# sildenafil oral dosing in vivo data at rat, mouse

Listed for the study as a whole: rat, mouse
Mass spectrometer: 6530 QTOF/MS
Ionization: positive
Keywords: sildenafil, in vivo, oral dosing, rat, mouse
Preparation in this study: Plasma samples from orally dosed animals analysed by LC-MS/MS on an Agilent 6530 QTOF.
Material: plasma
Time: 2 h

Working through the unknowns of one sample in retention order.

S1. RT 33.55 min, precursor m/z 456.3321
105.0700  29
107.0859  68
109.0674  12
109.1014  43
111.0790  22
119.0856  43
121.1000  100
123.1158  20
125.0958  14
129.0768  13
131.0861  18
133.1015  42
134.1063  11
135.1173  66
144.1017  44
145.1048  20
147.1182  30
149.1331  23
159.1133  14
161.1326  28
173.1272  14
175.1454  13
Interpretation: Ion formula probably C25H46NO6+.

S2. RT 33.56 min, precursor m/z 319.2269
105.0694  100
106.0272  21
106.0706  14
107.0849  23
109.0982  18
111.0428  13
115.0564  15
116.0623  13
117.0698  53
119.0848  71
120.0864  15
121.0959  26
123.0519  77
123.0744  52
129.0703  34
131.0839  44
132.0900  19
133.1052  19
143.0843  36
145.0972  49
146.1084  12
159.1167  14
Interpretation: C20H31O3+; most likely C20H30O3 as [M+H]+. No structure assigned. Much of the strong signal is not assigned to this ion.

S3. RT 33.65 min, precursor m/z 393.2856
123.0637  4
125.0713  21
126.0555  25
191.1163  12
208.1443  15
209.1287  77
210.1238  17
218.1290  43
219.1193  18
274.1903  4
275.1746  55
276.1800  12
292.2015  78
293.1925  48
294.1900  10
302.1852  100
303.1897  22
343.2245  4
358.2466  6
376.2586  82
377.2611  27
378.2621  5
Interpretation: Losses from the precursor: NH3 to 376.2586. Ion formula probably C21H37N4O3+.

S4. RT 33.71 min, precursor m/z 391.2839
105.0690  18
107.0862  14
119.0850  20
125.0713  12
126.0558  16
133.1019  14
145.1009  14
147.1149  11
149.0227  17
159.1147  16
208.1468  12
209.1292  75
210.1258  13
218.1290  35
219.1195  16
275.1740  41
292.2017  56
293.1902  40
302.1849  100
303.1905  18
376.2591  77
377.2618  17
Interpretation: Ion formula probably C24H39O4+. This scan alone may not settle the call.

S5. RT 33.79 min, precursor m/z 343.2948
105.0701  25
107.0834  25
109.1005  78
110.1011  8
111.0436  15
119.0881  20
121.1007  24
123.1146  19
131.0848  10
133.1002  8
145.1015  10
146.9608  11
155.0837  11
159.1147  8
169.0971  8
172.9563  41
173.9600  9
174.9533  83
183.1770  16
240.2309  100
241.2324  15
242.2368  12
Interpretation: The ion is C19H39N2O3+. This scan alone may not settle the call.

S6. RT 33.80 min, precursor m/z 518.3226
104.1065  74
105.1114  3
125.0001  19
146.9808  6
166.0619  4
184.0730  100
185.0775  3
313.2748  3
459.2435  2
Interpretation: C26H49NO7P+; most likely C26H48NO7P as [M+H]+. No structure assigned.

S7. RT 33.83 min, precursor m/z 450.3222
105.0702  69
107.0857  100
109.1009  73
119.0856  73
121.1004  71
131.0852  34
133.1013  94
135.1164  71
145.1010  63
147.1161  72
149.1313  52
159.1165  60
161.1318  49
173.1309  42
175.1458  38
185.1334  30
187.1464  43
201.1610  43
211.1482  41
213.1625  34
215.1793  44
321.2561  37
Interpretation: Tentatively glycodeoxycholic acid, CC(CCC(=O)NCC(=O)O)C1CCC2C3CCC4CC(O)CCC4(C)C3CC(O)C12C or a related isomer (C26H43NO5, [M+H]+).
Possible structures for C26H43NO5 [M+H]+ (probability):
  0.17 glycodeoxycholic acid, CC(CCC(=O)NCC(=O)O)C1CCC2C3CCC4CC(O)CCC4(C)C3CC(O)C12C
  0.83 none of these

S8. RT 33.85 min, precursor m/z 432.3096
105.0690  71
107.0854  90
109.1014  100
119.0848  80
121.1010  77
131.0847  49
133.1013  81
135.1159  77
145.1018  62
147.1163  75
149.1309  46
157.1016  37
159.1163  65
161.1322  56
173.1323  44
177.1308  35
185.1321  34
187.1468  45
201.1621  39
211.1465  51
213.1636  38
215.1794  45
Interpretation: Tentatively Glycoursodeoxycholic acid, CC(CCC(=O)NCC(=O)O)C1CCC2C3C(O)CC4CC(O)CCC4(C)C3CCC12C or a related isomer (C26H43NO5, [M+H-H2O]+).
Possible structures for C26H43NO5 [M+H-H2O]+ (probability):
  0.08 glycodeoxycholic acid, CC(CCC(=O)NCC(=O)O)C1CCC2C3CCC4CC(O)CCC4(C)C3CC(O)C12C
  0.04 Glycoursodeoxycholic acid, CC(CCC(=O)NCC(=O)O)C1CCC2C3C(O)CC4CC(O)CCC4(C)C3CCC12C
  0.03 Glycohyodeoxycholic acid, CC(CCC(=O)NCC(=O)O)C1CCC2C3CC(O)C4CC(O)CCC4(C)C3CCC12C
  0.85 none of these

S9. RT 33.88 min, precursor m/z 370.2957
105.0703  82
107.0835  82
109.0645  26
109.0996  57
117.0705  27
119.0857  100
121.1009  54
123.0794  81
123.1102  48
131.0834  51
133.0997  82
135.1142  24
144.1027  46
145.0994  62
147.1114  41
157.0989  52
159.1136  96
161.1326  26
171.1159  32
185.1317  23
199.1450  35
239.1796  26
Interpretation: The ion is C21H40NO4+. This scan alone may not settle the call. Much of the strong signal is not assigned to this ion.

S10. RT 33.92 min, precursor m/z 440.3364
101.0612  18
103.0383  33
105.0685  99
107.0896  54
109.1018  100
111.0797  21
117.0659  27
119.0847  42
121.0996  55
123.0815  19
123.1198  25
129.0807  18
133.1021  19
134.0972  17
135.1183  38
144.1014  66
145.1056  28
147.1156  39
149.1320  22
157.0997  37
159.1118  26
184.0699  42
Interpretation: Small ions: 117.0659 C4H9N2O2+.

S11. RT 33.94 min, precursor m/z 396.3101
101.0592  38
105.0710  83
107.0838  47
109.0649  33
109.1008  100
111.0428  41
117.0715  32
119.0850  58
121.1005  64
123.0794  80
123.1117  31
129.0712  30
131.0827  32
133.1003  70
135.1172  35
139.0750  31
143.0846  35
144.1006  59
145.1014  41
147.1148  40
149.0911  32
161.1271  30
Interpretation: The ion is C23H42NO4+. This scan alone may not settle the call.

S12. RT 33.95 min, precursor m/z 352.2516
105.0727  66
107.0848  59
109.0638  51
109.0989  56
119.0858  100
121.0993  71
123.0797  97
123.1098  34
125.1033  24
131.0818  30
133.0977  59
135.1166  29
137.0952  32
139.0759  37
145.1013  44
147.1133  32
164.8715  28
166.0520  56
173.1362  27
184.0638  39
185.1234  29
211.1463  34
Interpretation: Small ions: 147.1133 C6H15N2O2+, 145.1013 C11H13+, 139.0759 C8H11O2+, 135.1166 C10H15+, 133.0977 C5H13N2O2+, 131.0818 C5H11N2O2+, 119.0858 C9H11+.

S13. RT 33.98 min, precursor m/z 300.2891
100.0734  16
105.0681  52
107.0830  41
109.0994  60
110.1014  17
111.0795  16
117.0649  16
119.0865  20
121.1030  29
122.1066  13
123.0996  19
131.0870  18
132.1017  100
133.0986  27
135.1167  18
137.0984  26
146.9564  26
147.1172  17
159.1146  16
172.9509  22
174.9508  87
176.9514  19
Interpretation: Ion formula probably C18H38NO2+. This scan alone may not settle the call. Much of the strong signal is not assigned to this ion.

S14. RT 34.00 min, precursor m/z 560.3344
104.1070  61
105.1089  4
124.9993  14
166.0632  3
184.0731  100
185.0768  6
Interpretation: C28H51NO8P+; most likely C28H50NO8P as [M+H]+. No structure assigned.

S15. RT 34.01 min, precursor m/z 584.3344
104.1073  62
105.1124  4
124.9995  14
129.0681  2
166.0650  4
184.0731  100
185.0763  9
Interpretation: A weak lead: LPC 22:6;O, C30H50NO8P, [M+H]+.

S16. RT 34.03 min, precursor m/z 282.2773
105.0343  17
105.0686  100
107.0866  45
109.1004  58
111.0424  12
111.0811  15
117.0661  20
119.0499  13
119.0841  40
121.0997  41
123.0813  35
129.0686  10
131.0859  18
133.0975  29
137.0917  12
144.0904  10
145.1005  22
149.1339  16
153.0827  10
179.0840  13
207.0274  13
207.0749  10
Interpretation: Not annotated.

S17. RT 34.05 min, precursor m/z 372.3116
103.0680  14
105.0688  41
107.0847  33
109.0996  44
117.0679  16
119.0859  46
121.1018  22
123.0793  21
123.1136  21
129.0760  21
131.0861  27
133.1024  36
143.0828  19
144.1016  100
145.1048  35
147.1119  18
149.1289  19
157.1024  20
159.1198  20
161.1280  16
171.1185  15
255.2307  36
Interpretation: Ion formula probably C21H42NO4+. This scan alone may not settle the call.

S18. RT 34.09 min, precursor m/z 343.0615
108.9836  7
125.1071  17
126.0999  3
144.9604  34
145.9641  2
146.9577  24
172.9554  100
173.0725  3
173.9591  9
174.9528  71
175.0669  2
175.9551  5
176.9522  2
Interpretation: Reads as inorganic or metal-containing ion.

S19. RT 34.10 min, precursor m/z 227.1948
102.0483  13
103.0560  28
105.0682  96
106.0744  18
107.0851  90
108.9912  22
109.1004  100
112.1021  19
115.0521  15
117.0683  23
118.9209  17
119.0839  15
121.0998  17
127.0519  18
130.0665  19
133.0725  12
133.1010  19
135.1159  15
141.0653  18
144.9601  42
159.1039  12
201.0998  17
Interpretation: Not annotated.

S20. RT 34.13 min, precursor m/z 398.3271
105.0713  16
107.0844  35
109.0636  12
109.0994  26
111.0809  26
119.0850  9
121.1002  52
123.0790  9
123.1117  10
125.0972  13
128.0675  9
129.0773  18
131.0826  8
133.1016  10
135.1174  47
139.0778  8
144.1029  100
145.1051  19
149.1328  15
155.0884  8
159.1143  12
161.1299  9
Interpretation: Small ions: 149.1328 C11H17+, 135.1174 C10H15+, 133.1016 C10H13+, 111.0809 C7H11O+.

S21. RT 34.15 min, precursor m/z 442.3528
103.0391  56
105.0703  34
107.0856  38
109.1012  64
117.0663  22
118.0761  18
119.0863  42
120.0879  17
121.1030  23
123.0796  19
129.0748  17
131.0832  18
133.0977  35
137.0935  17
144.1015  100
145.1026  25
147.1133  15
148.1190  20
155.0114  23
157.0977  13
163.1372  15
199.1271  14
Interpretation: Ion formula probably C25H48NO5+.

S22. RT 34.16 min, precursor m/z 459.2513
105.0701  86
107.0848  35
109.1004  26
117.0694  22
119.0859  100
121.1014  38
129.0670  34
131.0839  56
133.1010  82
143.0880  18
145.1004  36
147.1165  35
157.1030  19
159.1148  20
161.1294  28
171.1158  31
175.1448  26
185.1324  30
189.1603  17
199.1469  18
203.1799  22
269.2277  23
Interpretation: Probably LPA 20:4, C23H39O7P, as [M+H]+.
